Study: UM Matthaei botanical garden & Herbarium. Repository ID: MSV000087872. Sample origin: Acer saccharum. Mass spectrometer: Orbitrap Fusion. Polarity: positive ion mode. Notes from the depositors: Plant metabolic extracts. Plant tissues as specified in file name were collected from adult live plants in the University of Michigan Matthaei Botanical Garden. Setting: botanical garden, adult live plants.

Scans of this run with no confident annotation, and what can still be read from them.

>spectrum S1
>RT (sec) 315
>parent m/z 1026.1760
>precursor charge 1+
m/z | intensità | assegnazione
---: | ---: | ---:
81.0340 | 12 | C5H5O+
109.0284 | 16 | C6H5O2+
127.0389 | 12 | C6H7O3+
219.0280 | 8 | C11H7O5+
235.0233 | 8 | C11H7O6+
273.0028 | 4 | 
277.0338 | 100 | C13H9O7+
291.0139 | 10 | C13H7O8+
302.9780 | 4 | 
303.0130 | 89 | 
319.0074 | 16 | 
375.0711 | 8 | C18H15O9+
393.0797 | 22 | C18H17O10+
429.0442 | 4 | C20H13O11+
445.0421 | 5 | 
519.1115 | 11 | C24H23O13+
839.1281 | 60 | C38H31O22+
Result: Ion formula probably C45H40NO27+. Estimated probability 0.81.

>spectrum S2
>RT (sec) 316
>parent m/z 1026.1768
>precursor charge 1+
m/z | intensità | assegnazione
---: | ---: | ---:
81.0338 | 12 | C5H5O+
97.0289 | 5 | C5H5O2+
109.0282 | 15 | C6H5O2+
127.0392 | 8 | C6H7O3+
219.0281 | 7 | C11H7O5+
235.0233 | 8 | C11H7O6+
263.0177 | 6 | C12H7O7+
275.0189 | 5 | C13H7O7+
277.0034 | 5 | C5H9O13+
277.0338 | 100 | C13H9O7+
291.0128 | 12 | C13H7O8+
303.0132 | 94 | 
319.0075 | 15 | 
375.0724 | 8 | C18H15O9+
393.0802 | 22 | C18H17O10+
445.0413 | 5 | C20H13O12+
519.1092 | 9 | 
839.1277 | 63 | C38H31O22+
Result: Ion formula probably C45H40NO27+. Likely class: Tannins. Estimated probability 0.81.

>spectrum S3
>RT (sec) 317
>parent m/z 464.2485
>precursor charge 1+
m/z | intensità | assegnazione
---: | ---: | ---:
69.0341 | 11 | C4H5O+
79.0547 | 8 | C6H7+
85.0287 | 24 | C4H5O2+
87.0444 | 28 | C4H7O2+
93.0702 | 100 | C7H9+
97.0287 | 29 | C5H5O2+
107.0860 | 18 | C8H11+
115.0391 | 81 | C5H7O3+
127.0389 | 8 | C6H7O3+
133.0493 | 90 | C5H9O4+
133.1012 | 6 | C10H13+
135.1168 | 52 | C10H15+
145.0497 | 14 | C6H9O4+
150.0760 | 17 | C5H12NO4+
177.1273 | 8 | C12H17O+
259.0816 | 6 | C11H15O7+
267.1591 | 5 | C15H23O4+
295.1035 | 5 | C11H19O9+
Result: Tentatively CC1(C)C2C=C(COC3OC(COC4OCC(O)(CO)C4O)C(O)C(O)C3O)CC1C2 or a related isomer (C21H34O10, [M+NH4]+). Estimated probability 0.51.
Candidates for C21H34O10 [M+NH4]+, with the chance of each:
0.07 CC1(C)C2CC=C(COC3OC(COC4OCC(O)(CO)C4O)C(O)C(O)C3O)C1C2
0.06 CC1(C)C2CC=C(COC3OC(COC4OC(CO)C(O)C4O)C(O)C(O)C3O)C1C2
0.06 CC1(C)C2C=C(COC3OC(COC4OCC(O)(CO)C4O)C(O)C(O)C3O)CC1C2
0.05 CC1(C)C2CC=C(COC3OC(COC4OCC(O)C(O)C4O)C(O)C(O)C3O)C1C2
0.76 other

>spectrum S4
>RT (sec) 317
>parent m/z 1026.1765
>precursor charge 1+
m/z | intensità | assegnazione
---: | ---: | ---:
81.0340 | 10 | C5H5O+
109.0285 | 15 | C6H5O2+
127.0391 | 12 | C6H7O3+
153.0188 | 6 | C7H5O4+
263.0180 | 7 | C12H7O7+
277.0035 | 6 | C5H9O13+
277.0337 | 100 | C13H9O7+
291.0142 | 8 | C13H7O8+
303.0127 | 81 | 
319.0070 | 12 | 
375.0706 | 10 | C18H15O9+
375.8855 | 5 | 
390.2473 | 5 | 
393.0807 | 21 | C18H17O10+
519.1122 | 9 | C24H23O13+
643.4600 | 5 | 
663.3596 | 5 | 
839.1271 | 47 | C38H31O22+
Result: Ion formula probably C45H40NO27+. Likely class: Tannins. Estimated probability 0.81.

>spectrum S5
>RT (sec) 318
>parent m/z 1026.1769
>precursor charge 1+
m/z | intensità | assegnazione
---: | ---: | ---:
81.0338 | 12 | C5H5O+
109.0288 | 13 | C6H5O2+
127.0388 | 8 | C6H7O3+
153.0195 | 6 | 
219.0297 | 7 | C11H7O5+
235.0249 | 8 | 
277.0339 | 88 | C13H9O7+
303.0129 | 100 | 
319.0111 | 15 | 
375.0714 | 8 | C18H15O9+
393.0823 | 19 | C18H17O10+
519.1096 | 8 | 
612.3749 | 6 | 
839.1254 | 52 | C38H31O22+
Result: Ion formula probably C45H40NO27+. Likely class: Tannins. Estimated probability 0.81.

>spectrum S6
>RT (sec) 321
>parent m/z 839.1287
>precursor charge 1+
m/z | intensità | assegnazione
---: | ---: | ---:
69.0342 | 11 | C4H5O+
81.0340 | 21 | C5H5O+
109.0288 | 16 | C6H5O2+
127.0387 | 10 | C6H7O3+
219.0281 | 9 | C11H7O5+
235.0223 | 13 | C11H7O6+
245.0060 | 5 | 
263.0175 | 8 | C12H7O7+
273.0035 | 6 | 
275.0175 | 8 | C13H7O7+
277.0339 | 100 | C13H9O7+
291.0119 | 8 | C13H7O8+
302.9780 | 5 | 
303.0129 | 94 | 
305.0269 | 5 | 
319.0083 | 13 | 
375.0685 | 5 | 
393.0803 | 16 | C18H17O10+
Result: Likely formula C38H30O22 ([M+H]+, ion C38H31O22+). Estimated probability 0.76.

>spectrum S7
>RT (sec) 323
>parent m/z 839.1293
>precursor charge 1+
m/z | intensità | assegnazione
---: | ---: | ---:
69.0342 | 11 | C4H5O+
81.0340 | 19 | C5H5O+
109.0287 | 13 | C6H5O2+
127.0390 | 11 | C6H7O3+
219.0285 | 10 | C11H7O5+
235.0237 | 11 | C11H7O6+
263.0186 | 5 | C12H7O7+
275.0187 | 8 | C13H7O7+
277.0340 | 100 | C13H9O7+
291.0117 | 4 | C13H7O8+
303.0128 | 86 | 
303.0460 | 6 | 
319.0083 | 12 | 
375.0717 | 6 | C18H15O9+
393.0795 | 16 | C18H17O10+
519.1107 | 5 | C24H23O13+
Result: Likely formula C38H30O22 ([M+H]+, ion C38H31O22+). Estimated probability 0.76.

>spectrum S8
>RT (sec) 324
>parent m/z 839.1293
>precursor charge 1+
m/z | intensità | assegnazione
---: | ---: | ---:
69.0340 | 6 | C4H5O+
81.0339 | 20 | C5H5O+
109.0284 | 18 | C6H5O2+
127.0390 | 9 | C6H7O3+
216.8465 | 4 | 
219.0283 | 8 | C11H7O5+
235.0230 | 11 | C11H7O6+
245.0087 | 4 | 
247.0234 | 5 | C12H7O6+
263.0185 | 7 | C12H7O7+
275.0179 | 4 | C13H7O7+
277.0338 | 100 | C13H9O7+
291.0134 | 6 | C13H7O8+
303.0131 | 91 | 
319.0087 | 14 | 
393.0790 | 16 | 
519.1136 | 5 | C24H23O13+
Result: Likely formula C38H30O22 ([M+H]+, ion C38H31O22+). Estimated probability 0.76.

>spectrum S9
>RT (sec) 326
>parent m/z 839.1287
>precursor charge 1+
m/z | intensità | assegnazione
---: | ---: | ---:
69.0341 | 8 | C4H5O+
81.0340 | 17 | C5H5O+
109.0283 | 15 | C6H5O2+
127.0391 | 8 | C6H7O3+
219.0284 | 8 | C11H7O5+
235.0235 | 11 | C11H7O6+
245.0068 | 4 | 
263.0172 | 5 | C12H7O7+
273.0028 | 5 | 
275.0187 | 7 | C13H7O7+
276.0262 | 5 | 
277.0337 | 100 | C13H9O7+
291.0128 | 7 | C13H7O8+
303.0128 | 84 | 
319.0083 | 17 | 
375.0713 | 6 | C18H15O9+
393.0816 | 20 | C18H17O10+
746.3504 | 4 | 
Result: Likely formula C38H30O22 ([M+H]+, ion C38H31O22+). Likely class: Tannins. Estimated probability 0.76.

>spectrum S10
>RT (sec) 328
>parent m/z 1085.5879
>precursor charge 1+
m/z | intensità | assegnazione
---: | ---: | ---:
83.0495 | 49 | C5H7O+
85.0288 | 10 | C4H5O2+
97.0287 | 7 | C5H5O2+
127.0388 | 9 | C6H7O3+
145.0493 | 17 | C6H9O4+
163.0600 | 14 | C6H11O5+
191.1789 | 23 | C14H23+
203.1786 | 7 | C15H23+
207.1744 | 7 | C14H23O+
231.1740 | 7 | C16H23O+
245.1014 | 55 | C11H17O6+
249.1839 | 8 | C16H25O2+
409.3460 | 10 | C29H45O+
421.3448 | 18 | C30H45O+
423.3622 | 9 | C30H47O+
427.3559 | 12 | C29H47O2+
439.3562 | 100 | C30H47O2+
457.3669 | 31 | C30H49O3+
Result: Ion formula probably C55H89O21+. Estimated probability 0.79.

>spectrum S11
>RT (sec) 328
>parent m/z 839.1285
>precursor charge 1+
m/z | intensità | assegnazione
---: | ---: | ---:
69.0341 | 12 | C4H5O+
81.0338 | 19 | C5H5O+
109.0284 | 18 | C6H5O2+
127.0388 | 8 | C6H7O3+
219.0283 | 8 | C11H7O5+
235.0232 | 10 | C11H7O6+
245.0083 | 7 | 
273.0002 | 6 | 
275.0184 | 10 | C13H7O7+
277.0338 | 99 | C13H9O7+
291.0125 | 8 | C13H7O8+
303.0129 | 100 | 
319.0083 | 15 | 
393.0826 | 19 | C18H17O10+
747.8991 | 5 | 
839.1182 | 5 | 
Result: Likely formula C38H30O22 ([M+H]+, ion C38H31O22+). Estimated probability 0.76.

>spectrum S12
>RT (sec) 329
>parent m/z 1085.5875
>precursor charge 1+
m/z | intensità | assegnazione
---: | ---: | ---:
83.0496 | 45 | C5H7O+
85.0287 | 9 | C4H5O2+
127.0386 | 7 | C6H7O3+
145.0494 | 16 | C6H9O4+
163.0597 | 15 | C6H11O5+
191.1791 | 15 | C14H23+
203.1787 | 11 | C15H23+
207.1730 | 7 | C14H23O+
231.1741 | 8 | C16H23O+
245.1021 | 51 | C11H17O6+
421.3439 | 10 | C30H45O+
423.3613 | 11 | C30H47O+
427.3578 | 12 | C29H47O2+
439.3557 | 100 | C30H47O2+
457.3669 | 23 | C30H49O3+
624.5004 | 6 | 
747.7494 | 9 | 
829.5531 | 6 | C41H81O16+
Result: Ion formula probably C55H89O21+. Estimated probability 0.79.

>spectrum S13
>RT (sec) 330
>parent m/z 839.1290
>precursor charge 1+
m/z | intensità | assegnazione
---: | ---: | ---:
81.0338 | 19 | C5H5O+
109.0285 | 13 | C6H5O2+
110.8564 | 6 | 
129.8897 | 6 | 
219.0285 | 9 | C11H7O5+
235.0241 | 11 | C11H7O6+
277.0338 | 100 | C13H9O7+
303.0128 | 82 | 
319.0073 | 9 | 
350.9439 | 6 | 
393.0806 | 19 | C18H17O10+
468.9041 | 6 | 
670.4280 | 9 | 
Result: Likely formula C38H30O22 ([M+H]+, ion C38H31O22+). Estimated probability 0.74.

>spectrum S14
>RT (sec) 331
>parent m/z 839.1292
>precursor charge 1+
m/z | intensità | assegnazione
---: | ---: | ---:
60.9102 | 5 | 
69.0339 | 7 | C4H5O+
81.0340 | 15 | C5H5O+
109.0283 | 11 | C6H5O2+
137.1268 | 6 | 
137.1701 | 7 | 
186.8840 | 7 | 
190.8033 | 6 | 
235.0229 | 11 | C11H7O6+
263.0184 | 6 | C12H7O7+
277.0339 | 100 | C13H9O7+
303.0142 | 76 | 
319.0080 | 11 | 
393.0808 | 9 | C18H17O10+
747.6027 | 12 | 
800.1242 | 8 | 
Result: Likely formula C38H30O22 ([M+H]+, ion C38H31O22+). Likely class: Tannins. Estimated probability 0.73.

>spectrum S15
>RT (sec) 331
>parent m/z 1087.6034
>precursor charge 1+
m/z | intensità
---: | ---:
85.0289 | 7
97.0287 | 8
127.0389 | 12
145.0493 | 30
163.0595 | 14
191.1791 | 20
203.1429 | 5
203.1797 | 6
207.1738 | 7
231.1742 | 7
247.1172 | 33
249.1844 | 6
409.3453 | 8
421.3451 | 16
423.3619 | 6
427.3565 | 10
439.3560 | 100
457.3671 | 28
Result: By mass alone: 127.0389 C6H7O3+, 97.0287 C5H5O2+, 85.0289 C4H5O2+.

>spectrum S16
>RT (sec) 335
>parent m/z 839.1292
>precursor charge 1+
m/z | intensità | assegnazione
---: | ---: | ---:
58.9044 | 4 | 
69.0342 | 9 | C4H5O+
81.0340 | 11 | C5H5O+
107.0135 | 5 | 
109.0286 | 12 | C6H5O2+
115.9078 | 6 | 
235.0231 | 8 | C11H7O6+
277.0337 | 100 | C13H9O7+
291.0142 | 8 | C13H7O8+
303.0129 | 68 | 
319.0074 | 16 | 
393.0809 | 18 | C18H17O10+
527.2344 | 6 | 
616.0080 | 6 | 
724.2913 | 7 | 
747.6324 | 8 | 
Result: Likely formula C38H30O22 ([M+H]+, ion C38H31O22+). Estimated probability 0.74.

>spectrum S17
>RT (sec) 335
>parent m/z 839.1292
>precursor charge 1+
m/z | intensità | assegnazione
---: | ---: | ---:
69.0342 | 13 | C4H5O+
81.0339 | 14 | C5H5O+
82.8949 | 7 | 
99.9083 | 6 | 
109.0286 | 11 | C6H5O2+
177.9961 | 6 | 
235.0240 | 10 | C11H7O6+
275.0193 | 8 | C13H7O7+
277.0339 | 100 | C13H9O7+
291.0123 | 10 | C13H7O8+
302.8260 | 7 | 
303.0131 | 89 | 
319.0070 | 12 | 
323.3000 | 7 | 
393.0801 | 17 | C18H17O10+
503.6109 | 7 | 
673.9575 | 7 | 
Result: Likely formula C38H30O22 ([M+H]+, ion C38H31O22+). Estimated probability 0.74.

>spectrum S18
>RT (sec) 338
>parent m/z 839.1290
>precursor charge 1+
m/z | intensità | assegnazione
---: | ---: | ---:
69.0342 | 10 | C4H5O+
81.0339 | 16 | C5H5O+
82.9314 | 7 | 
109.0283 | 17 | C6H5O2+
127.0387 | 11 | C6H7O3+
219.0283 | 14 | C11H7O5+
235.0237 | 13 | C11H7O6+
273.0010 | 8 | 
275.0177 | 7 | C13H7O7+
277.0338 | 99 | C13H9O7+
291.0113 | 10 | 
303.0131 | 100 | 
319.0076 | 20 | 
334.6524 | 12 | 
365.2026 | 7 | 
393.0808 | 16 | C18H17O10+
519.1093 | 7 | C31H19O8+
670.4653 | 9 | 
Result: Likely formula C38H30O22 ([M+H]+, ion C38H31O22+). Likely class: Tannins. Estimated probability 0.75.

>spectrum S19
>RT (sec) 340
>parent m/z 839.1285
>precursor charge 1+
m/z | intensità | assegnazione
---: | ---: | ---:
69.0340 | 9 | C4H5O+
81.0338 | 19 | C5H5O+
99.0444 | 4 | C5H7O2+
109.0287 | 19 | C6H5O2+
127.0390 | 14 | C6H7O3+
219.0289 | 11 | C11H7O5+
235.0225 | 10 | C11H7O6+
263.0175 | 5 | C12H7O7+
273.0022 | 5 | 
275.0176 | 9 | C13H7O7+
277.0035 | 5 | C5H9O13+
277.0337 | 89 | C13H9O7+
291.0133 | 5 | C13H7O8+
303.0126 | 100 | 
319.0068 | 15 | 
375.0706 | 5 | C18H15O9+
393.0809 | 14 | C18H17O10+
839.1282 | 6 | precursor
Result: Likely formula C38H30O22 ([M+H]+, ion C38H31O22+). Estimated probability 0.76.

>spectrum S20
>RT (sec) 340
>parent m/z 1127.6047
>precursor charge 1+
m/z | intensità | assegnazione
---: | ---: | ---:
83.0495 | 50 | C5H7O+
85.0287 | 14 | C4H5O2+
97.0286 | 16 | C5H5O2+
127.0388 | 18 | C6H7O3+
145.0497 | 12 | C6H9O4+
187.0596 | 19 | C8H11O5+
191.1792 | 27 | C14H23+
205.0702 | 17 | C8H13O6+
207.1739 | 8 | C14H23O+
231.1739 | 9 | C16H23O+
245.1015 | 50 | C11H17O6+
247.1173 | 14 | C11H19O6+
249.1848 | 8 | C16H25O2+
409.3463 | 11 | C29H45O+
421.3448 | 17 | C30H45O+
427.3546 | 11 | C29H47O2+
439.3561 | 100 | C30H47O2+
457.3668 | 29 | C30H49O3+
Result: Ion formula probably C57H91O22+. Estimated probability 0.83.

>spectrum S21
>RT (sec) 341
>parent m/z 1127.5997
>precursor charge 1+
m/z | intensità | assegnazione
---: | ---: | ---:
83.0495 | 43 | C5H7O+
85.0288 | 10 | C4H5O2+
97.0286 | 8 | C5H5O2+
127.0390 | 19 | C6H7O3+
145.0490 | 11 | C6H9O4+
187.0602 | 19 | C8H11O5+
191.1787 | 21 | C14H23+
203.1791 | 8 | C15H23+
205.0703 | 41 | C8H13O6+
207.1745 | 7 | C14H23O+
245.1015 | 40 | C11H17O6+
249.1845 | 7 | C16H25O2+
349.1122 | 7 | C14H21O10+
409.3464 | 7 | C29H45O+
421.3462 | 19 | C30H45O+
427.3560 | 10 | C29H47O2+
439.3563 | 100 | C30H47O2+
457.3668 | 26 | C30H49O3+
Result: Ion formula probably C57H91O22+. Estimated probability 0.83.

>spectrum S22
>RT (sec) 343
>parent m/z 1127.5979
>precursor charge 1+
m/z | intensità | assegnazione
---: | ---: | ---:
83.0497 | 33 | C5H7O+
127.0387 | 18 | C6H7O3+
133.0496 | 7 | C5H9O4+
145.0492 | 8 | C6H9O4+
187.0598 | 28 | C8H11O5+
191.1795 | 26 | C14H23+
201.1633 | 7 | C15H21+
205.0704 | 71 | C8H13O6+
231.1745 | 8 | C16H23O+
245.1013 | 35 | C11H17O6+
249.1835 | 8 | C16H25O2+
409.3468 | 10 | C29H45O+
421.3464 | 21 | C30H45O+
423.3618 | 7 | C30H47O+
427.3551 | 10 | C29H47O2+
439.3563 | 100 | C30H47O2+
457.3653 | 22 | C30H49O3+
747.4569 | 9 | 
Result: Ion formula probably C57H91O22+. Estimated probability 0.83.

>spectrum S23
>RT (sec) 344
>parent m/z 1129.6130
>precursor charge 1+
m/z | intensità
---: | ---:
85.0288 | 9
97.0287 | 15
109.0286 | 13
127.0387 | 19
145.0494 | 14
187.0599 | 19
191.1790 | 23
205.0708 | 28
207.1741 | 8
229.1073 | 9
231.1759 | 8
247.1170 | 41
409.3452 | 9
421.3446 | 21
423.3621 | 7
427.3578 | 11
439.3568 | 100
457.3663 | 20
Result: By mass alone: 109.0286 C6H5O2+, 97.0287 C5H5O2+, 85.0288 C4H5O2+.

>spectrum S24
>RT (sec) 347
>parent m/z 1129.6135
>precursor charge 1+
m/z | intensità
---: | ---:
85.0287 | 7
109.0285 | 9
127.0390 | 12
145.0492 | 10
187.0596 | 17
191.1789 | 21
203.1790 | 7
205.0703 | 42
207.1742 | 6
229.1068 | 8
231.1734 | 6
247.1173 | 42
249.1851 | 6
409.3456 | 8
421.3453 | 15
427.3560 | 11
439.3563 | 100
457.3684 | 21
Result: By mass alone: 127.0390 C6H7O3+, 109.0285 C6H5O2+, 85.0287 C4H5O2+.

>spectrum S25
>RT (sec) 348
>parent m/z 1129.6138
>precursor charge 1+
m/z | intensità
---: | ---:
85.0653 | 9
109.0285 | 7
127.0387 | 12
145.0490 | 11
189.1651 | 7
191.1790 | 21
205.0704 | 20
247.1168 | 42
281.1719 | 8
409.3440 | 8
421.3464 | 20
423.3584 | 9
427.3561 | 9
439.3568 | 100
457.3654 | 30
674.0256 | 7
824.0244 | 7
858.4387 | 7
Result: By mass alone: 109.0285 C6H5O2+, 85.0653 C5H9O+.
